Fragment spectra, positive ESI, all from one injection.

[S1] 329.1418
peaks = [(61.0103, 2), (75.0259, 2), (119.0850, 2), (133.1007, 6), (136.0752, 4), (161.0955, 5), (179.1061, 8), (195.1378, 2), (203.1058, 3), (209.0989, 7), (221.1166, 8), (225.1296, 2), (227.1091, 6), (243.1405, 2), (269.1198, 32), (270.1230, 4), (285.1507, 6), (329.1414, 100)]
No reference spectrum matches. Ranked ion formulas (unconfirmed): C16H25O5S+ (score 0.79, explains 91%). If C16H25O5S+: fragment formulas: 285.1507 C15H25O3S+, 269.1198 C14H21O3S+, 227.1091 C12H19O2S+, 221.1166 C13H17O3+, 209.0989 C12H17OS+, 179.1061 C11H15O2+. Losses from the precursor: CO2 to 285.1507, C2H4O2 to 269.1198. Observed at 186 s.

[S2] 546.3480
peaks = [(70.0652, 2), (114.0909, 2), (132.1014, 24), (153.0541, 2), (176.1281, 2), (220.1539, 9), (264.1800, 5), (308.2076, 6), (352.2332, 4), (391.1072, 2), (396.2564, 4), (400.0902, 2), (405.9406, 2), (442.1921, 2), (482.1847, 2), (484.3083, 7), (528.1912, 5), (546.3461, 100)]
Assigned ions: 484.3083 C22H46NO10+, 264.1800 C12H26NO5+, 220.1539 C10H22NO4+, 132.1014 C6H14NO2+. Tentatively NCCOCCOCCOCCOCCOCCOCCOCCOCCOCCOCCOCCO (C24H51NO12, [M+H]+). Estimated probability 0.70. Observed at 191 s.
Possible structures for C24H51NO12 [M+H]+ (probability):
NCCOCCOCCOCCOCCOCCOCCOCCOCCOCCOCCOCCO 0.70
none of these 0.30

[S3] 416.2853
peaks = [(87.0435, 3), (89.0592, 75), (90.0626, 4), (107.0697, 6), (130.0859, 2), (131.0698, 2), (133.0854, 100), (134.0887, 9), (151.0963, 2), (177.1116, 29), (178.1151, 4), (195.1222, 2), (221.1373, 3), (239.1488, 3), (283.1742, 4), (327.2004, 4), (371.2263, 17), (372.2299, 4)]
Fragments: 133.0854 C6H13O3+, 89.0592 C4H9O2+. C18H42NO9+; most likely C18H38O9 as [M+NH4]+. No structure assigned. Estimated probability 0.84. Observed at 192 s.
Possible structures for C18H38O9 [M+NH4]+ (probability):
3,6,9,12,15,18,21,24-octaoxahexacosan-1-ol, CCOCCOCCOCCOCCOCCOCCOCCOCCO 0.41
none of these 0.59

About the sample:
Source given for the study: environmental samples
Instrument: LTQ Orbitrap Elite
Sample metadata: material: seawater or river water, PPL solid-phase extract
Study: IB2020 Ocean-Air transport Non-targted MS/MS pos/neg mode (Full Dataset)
